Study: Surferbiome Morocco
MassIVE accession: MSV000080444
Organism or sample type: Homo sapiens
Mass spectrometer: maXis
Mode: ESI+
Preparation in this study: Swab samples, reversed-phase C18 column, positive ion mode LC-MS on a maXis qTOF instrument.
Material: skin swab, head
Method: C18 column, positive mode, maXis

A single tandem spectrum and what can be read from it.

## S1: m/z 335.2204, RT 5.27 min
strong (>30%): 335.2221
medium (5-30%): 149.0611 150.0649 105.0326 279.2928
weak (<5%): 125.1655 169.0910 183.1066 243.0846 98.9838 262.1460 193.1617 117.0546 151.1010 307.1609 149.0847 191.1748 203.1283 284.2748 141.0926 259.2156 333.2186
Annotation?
The ion is C18H32NaO4+. This ion alone may not settle the call.
